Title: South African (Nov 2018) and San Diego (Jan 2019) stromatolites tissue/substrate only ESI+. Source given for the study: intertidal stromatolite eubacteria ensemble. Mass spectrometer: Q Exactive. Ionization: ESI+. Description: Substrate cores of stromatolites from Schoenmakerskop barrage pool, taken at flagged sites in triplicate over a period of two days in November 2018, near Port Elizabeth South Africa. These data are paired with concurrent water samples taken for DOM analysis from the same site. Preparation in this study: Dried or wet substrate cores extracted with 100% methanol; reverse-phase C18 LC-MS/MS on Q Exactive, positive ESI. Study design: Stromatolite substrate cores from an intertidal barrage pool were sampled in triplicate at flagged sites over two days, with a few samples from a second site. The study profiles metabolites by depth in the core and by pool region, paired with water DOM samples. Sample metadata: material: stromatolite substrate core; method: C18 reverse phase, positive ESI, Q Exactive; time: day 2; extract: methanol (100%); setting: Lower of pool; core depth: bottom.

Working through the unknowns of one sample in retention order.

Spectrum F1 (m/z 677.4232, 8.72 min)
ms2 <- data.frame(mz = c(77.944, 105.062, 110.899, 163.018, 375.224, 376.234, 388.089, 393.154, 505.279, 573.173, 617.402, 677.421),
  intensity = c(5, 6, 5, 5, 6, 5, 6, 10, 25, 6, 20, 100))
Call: Best ion formula, uncertain: C36H62NaO10+. (p = 0.71).
Fragment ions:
  677.421 = C36H62NaO10+ (precursor)
  617.402 = C34H58NaO8+ (C2H4O2 lost)
  505.279 = C26H42NaO8+ (C10H20O2 lost)

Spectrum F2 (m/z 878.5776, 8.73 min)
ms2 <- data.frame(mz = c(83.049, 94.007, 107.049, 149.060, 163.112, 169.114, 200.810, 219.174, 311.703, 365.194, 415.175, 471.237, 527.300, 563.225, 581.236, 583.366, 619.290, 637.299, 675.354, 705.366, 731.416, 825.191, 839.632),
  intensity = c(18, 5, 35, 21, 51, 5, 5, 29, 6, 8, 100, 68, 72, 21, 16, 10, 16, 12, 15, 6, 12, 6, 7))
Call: Ion C52H80NO10+, likely [M+NH4]+ of C52H76O10; structure open. Class: Benzene and substituted derivatives. (p = 0.75).
Fragment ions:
  637.299 = C36H45O10+
  581.236 = C32H37O10+
  527.300 = C31H43O7+
  471.237 = C27H35O7+
  415.175 = C23H27O7+
  219.174 = C15H23O+
  163.112 = C11H15O+
  149.060 = C9H9O2+
  107.049 = C7H7O+
  83.049 = C5H7O+

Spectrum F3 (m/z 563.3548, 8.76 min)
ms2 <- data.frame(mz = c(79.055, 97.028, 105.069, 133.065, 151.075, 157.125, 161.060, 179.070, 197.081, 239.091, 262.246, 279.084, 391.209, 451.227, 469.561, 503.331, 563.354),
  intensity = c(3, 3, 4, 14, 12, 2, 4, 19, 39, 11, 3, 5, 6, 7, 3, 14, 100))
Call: Ion C30H52NaO8+, likely [M+Na]+ of C30H52O8; structure open. This ion alone may not settle the call. (p = 0.79).
Fragment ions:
  563.354 = C30H52NaO8+ (precursor)
  391.209 = C20H32NaO6+ (C10H20O2 lost)
  279.084 = C12H16NaO6+
  239.091 = C12H15O5+
  197.081 = C10H13O4+
  179.070 = C10H11O3+
  161.060 = C10H9O2+
  151.075 = C9H11O2+
  133.065 = C9H9O+
  105.069 = C8H9+
  97.028 = C5H5O2+
  79.055 = C6H7+

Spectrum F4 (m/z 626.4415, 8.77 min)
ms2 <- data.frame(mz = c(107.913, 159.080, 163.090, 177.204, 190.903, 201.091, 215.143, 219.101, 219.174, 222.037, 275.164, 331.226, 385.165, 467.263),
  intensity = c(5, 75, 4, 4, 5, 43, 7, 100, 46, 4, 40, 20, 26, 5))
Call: Tentatively CC(C)(C)c1cc(CCC(=O)OCC=CCOC(=O)CCc2cc(C(C)(C)C)c(O)c(C(C)(C)C)c2)cc(C(C)(C)C)c1O (C38H56O6, [M+NH4]+). (p = 0.54).
Possible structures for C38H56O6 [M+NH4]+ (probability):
  CC(C)(C)c1cc(CCC(=O)OCC=CCOC(=O)CCc2cc(C(C)(C)C)c(O)c(C(C)(C)C)c2)cc(C(C)(C)C)c1O (0.54)
  something else (0.46)
Fragment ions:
  385.165 = C22H25O6+
  331.226 = C21H31O3+
  275.164 = C17H23O3+
  219.174 = C15H23O+
  219.101 = C13H15O3+
  215.143 = C15H19O+
  201.091 = C13H13O2+
  159.080 = C11H11O+

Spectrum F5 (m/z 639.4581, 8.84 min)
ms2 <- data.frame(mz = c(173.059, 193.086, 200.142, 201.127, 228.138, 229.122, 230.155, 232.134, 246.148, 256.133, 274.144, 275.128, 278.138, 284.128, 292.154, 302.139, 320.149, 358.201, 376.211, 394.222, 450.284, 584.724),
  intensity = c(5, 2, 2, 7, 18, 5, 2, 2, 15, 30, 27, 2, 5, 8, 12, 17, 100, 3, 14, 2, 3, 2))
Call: Ranked ion formulas (unconfirmed): C35H63N2O8+ (score 0.54, explains 86%). Under C35H63N2O8+: fragments: 320.149 C17H22NO5+, 302.139 C17H20NO4+, 292.154 C16H22NO4+, 284.128 C17H18NO3+, 278.138 C15H20NO4+, 274.144 C16H20NO3+, 256.133 C16H18NO2+, 246.148 C15H20NO2+, 229.122 C15H17O2+, 228.138 C15H18NO+, 201.127 C14H17O+, 173.059 C11H9O2+.

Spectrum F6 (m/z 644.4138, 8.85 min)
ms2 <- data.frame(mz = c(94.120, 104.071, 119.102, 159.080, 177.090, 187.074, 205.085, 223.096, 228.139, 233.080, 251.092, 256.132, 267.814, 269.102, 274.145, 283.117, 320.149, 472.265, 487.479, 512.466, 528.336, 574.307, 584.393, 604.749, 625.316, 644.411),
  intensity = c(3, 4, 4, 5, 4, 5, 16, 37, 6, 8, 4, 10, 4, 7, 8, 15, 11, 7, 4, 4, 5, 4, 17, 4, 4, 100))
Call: Ranked ion formulas (unconfirmed): C30H63NO11P+ (score 0.29, explains 85%); C35H59NNaO8+ (score 0.15, explains 81%). Losses from the precursor: C2H4O2 to 584.393. Small ions: 104.071 C4H10NO2+.

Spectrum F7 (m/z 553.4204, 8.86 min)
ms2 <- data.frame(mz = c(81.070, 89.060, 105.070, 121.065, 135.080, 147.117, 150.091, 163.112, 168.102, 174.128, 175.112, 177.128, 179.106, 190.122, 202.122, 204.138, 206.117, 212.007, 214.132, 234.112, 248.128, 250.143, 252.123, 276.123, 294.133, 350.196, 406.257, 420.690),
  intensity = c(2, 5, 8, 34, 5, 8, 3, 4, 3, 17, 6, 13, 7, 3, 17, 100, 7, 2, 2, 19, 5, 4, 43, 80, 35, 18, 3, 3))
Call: Ranked ion formulas (unconfirmed): C31H57N2O6+ (score 0.76, explains 95%). The first would be C31H53NO6 as [M+NH4]+. Under C31H57N2O6+: peaks explained: 294.133 C15H20NO5+, 276.123 C15H18NO4+, 252.123 C13H18NO4+, 250.143 C14H20NO3+, 248.128 C14H18NO3+, 234.112 C13H16NO3+, 206.117 C12H16NO2+, 204.138 C13H18NO+, 202.122 C13H16NO+, 179.106 C11H15O2+, 177.128 C12H17O+, 175.112 C12H15O+, 174.128 C12H16N+, 147.117 C11H15+, 135.080 C9H11O+, 121.065 C8H9O+, 105.070 C8H9+.

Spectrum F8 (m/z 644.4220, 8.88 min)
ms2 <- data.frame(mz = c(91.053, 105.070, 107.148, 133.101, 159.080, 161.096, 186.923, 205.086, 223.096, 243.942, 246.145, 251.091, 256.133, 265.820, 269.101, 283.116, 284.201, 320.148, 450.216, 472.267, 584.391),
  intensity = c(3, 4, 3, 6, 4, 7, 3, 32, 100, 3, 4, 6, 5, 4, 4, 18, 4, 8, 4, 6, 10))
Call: Small ions: 133.101 C10H13+.

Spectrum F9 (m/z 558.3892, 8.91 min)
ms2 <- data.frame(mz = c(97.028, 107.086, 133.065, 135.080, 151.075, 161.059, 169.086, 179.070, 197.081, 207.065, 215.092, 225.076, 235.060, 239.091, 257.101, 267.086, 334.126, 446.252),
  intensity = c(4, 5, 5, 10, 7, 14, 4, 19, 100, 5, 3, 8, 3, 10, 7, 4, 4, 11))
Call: Ranked ion formulas (unconfirmed): C28H58NNaO6P+ (score 0.13, explains 91%). Small ions: 107.086 C8H11+.

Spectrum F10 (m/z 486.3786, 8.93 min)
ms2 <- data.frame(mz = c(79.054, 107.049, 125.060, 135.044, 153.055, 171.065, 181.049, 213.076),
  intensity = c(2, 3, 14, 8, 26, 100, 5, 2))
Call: Best ion formula, uncertain: C27H52NO6+. A better scan would help confirm this. (p = 0.87).
Fragment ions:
  181.049 = C9H9O4+
  171.065 = C8H11O4+
  153.055 = C8H9O3+
  135.044 = C8H7O2+
  125.060 = C7H9O2+

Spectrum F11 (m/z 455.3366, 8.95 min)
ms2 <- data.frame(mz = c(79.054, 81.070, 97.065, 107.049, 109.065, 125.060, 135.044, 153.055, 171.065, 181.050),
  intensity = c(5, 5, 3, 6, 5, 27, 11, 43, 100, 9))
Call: Best ion formula, uncertain: C26H47O6+. This ion alone may not settle the call. (p = 0.89).
Fragment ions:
  181.050 = C9H9O4+
  171.065 = C8H11O4+
  153.055 = C8H9O3+
  135.044 = C8H7O2+
  125.060 = C7H9O2+
  109.065 = C7H9O+
  107.049 = C7H7O+
  81.070 = C6H9+
  79.054 = C6H7+

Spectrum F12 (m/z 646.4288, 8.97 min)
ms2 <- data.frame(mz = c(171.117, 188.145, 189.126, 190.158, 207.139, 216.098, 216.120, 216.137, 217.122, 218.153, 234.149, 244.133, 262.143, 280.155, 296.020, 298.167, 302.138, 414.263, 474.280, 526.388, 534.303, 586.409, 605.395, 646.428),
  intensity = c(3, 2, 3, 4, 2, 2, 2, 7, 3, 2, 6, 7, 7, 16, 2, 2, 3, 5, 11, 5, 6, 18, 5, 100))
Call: Ion C35H61NNaO8+, likely [M+Na]+ of C35H61NO8; structure open. (p = 0.75).
Fragment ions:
  646.428 = C35H61NNaO8+ (precursor)
  586.409 = C33H57NNaO6+ (C2H4O2 lost)
  534.303 = C27H45NNaO8+ (C8H16 lost)
  414.263 = C23H37NNaO4+
  280.155 = C15H22NO4+
  262.143 = C15H20NO3+
  244.133 = C15H18NO2+
  234.149 = C14H20NO2+
  217.122 = C14H17O2+
  216.137 = C14H18NO+
  216.120 = C8H19NNaO4+
  216.098 = C11H15NNaO2+
  207.139 = C13H19O2+
  190.158 = C13H20N+
  189.126 = C13H17O+
  171.117 = C13H15+

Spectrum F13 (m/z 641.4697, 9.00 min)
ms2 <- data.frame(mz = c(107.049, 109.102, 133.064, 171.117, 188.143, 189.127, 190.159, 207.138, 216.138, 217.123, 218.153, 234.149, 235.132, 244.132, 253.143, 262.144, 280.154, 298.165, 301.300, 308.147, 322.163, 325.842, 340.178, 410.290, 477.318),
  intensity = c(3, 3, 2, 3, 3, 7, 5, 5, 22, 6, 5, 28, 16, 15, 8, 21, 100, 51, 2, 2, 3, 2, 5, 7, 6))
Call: Best ion formula, uncertain: C35H65N2O8+. (p = 0.67).
Fragment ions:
  477.318 = C23H45N2O8+ (C12H20 lost)
  410.290 = C23H40NO5+
  298.165 = C15H24NO5+
  280.154 = C15H22NO4+
  262.144 = C15H20NO3+
  253.143 = C14H21O4+
  244.132 = C15H18NO2+
  235.132 = C14H19O3+
  234.149 = C14H20NO2+
  218.153 = C14H20NO+
  217.123 = C14H17O2+
  216.138 = C14H18NO+
  207.138 = C13H19O2+
  190.159 = C13H20N+
  189.127 = C13H17O+

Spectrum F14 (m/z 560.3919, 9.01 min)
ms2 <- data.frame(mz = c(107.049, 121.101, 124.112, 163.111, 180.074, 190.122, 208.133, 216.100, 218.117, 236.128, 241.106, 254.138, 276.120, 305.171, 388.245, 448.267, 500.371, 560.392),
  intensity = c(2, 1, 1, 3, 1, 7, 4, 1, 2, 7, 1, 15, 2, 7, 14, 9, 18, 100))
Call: Best ion formula, uncertain: C31H55NNaO6+. (p = 0.66).
Fragment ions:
  560.392 = C31H55NNaO6+ (precursor)
  500.371 = C29H51NNaO4+ (C2H4O2 lost)
  448.267 = C23H39NNaO6+ (C8H16 lost)
  388.245 = C21H35NNaO4+ (C10H20O2 lost)
  305.171 = C16H26NaO4+
  276.120 = C13H19NNaO4+
  254.138 = C13H20NO4+
  241.106 = C12H17O5+
  236.128 = C13H18NO3+
  218.117 = C13H16NO2+
  216.100 = C11H15NNaO2+
  208.133 = C12H18NO2+
  190.122 = C12H16NO+
  163.111 = C11H15O+
  124.112 = C8H14N+
  107.049 = C7H7O+

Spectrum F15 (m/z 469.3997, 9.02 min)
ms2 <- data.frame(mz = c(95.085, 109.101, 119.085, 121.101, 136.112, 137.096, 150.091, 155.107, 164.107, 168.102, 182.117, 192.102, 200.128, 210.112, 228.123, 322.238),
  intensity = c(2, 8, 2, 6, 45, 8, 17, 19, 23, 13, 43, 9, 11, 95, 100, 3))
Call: Best ion formula, uncertain: C27H53N2O4+. This ion alone may not settle the call. (p = 0.72).
Fragment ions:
  228.123 = C11H18NO4+
  210.112 = C11H16NO3+
  200.128 = C10H18NO3+
  192.102 = C11H14NO2+
  182.117 = C10H16NO2+
  168.102 = C9H14NO2+
  164.107 = C10H14NO+
  155.107 = C9H15O2+
  150.091 = C9H12NO+
  137.096 = C9H13O+
  136.112 = C9H14N+
  121.101 = C9H13+
  109.101 = C8H13+

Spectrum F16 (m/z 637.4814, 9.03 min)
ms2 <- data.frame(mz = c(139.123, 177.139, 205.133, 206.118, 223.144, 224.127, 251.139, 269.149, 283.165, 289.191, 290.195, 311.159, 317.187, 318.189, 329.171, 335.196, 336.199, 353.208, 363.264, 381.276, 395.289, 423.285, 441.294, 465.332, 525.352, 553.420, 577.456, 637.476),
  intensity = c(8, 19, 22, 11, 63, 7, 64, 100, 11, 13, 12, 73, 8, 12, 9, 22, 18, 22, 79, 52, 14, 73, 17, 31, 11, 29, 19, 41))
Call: Ranked ion formulas (unconfirmed): C36H65N2O7+ (score 0.13, explains 93%). Small ions: 139.123 C8H15N2+.

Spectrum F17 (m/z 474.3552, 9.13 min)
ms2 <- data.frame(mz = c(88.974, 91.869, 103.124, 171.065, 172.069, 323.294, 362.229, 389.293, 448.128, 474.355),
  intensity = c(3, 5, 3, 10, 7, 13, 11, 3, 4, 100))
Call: Best ion formula, uncertain: C27H49NNaO4+. This ion alone may not settle the call. (p = 0.69).
Fragment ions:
  474.355 = C27H49NNaO4+ (precursor)
  362.229 = C19H33NNaO4+ (C8H16 lost)
  323.294 = C21H39O2+ (C6H10NNaO2 lost)
  171.065 = C8H11O4+

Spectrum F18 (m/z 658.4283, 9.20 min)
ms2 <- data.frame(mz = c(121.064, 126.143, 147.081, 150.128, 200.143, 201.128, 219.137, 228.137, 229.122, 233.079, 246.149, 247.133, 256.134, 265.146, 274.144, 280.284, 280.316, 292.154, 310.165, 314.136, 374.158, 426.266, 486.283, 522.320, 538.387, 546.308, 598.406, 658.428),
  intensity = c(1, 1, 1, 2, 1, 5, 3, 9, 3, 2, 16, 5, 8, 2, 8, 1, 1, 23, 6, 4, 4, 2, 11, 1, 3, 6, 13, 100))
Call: Best ion formula, uncertain: C36H61NNaO8+. This ion alone may not settle the call. (p = 0.69).
Fragment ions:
  658.428 = C36H61NNaO8+ (precursor)
  598.406 = C34H57NNaO6+ (C2H4O2 lost)
  486.283 = C26H41NNaO6+ (C10H20O2 lost)
  374.158 = C18H25NNaO6+
  314.136 = C16H21NNaO4+
  310.165 = C16H24NO5+
  292.154 = C16H22NO4+
  274.144 = C16H20NO3+
  256.134 = C16H18NO2+
  247.133 = C15H19O3+
  246.149 = C15H20NO2+
  233.079 = C11H14NaO4+
  229.122 = C15H17O2+
  228.137 = C15H18NO+
  219.137 = C14H19O2+
  201.128 = C14H17O+
  200.143 = C14H18N+
  150.128 = C10H16N+
  147.081 = C10H11O+
  121.064 = C8H9O+

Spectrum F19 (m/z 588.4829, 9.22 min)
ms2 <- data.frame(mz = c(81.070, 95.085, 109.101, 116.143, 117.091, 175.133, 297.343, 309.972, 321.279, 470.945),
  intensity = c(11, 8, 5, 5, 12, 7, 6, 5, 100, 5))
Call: Best ion formula, uncertain: C33H66NO7+. (p = 0.78).
Fragment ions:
  321.279 = C21H37O2+
  175.133 = C9H19O3+
  117.091 = C6H13O2+
  109.101 = C8H13+
  95.085 = C7H11+
  81.070 = C6H9+
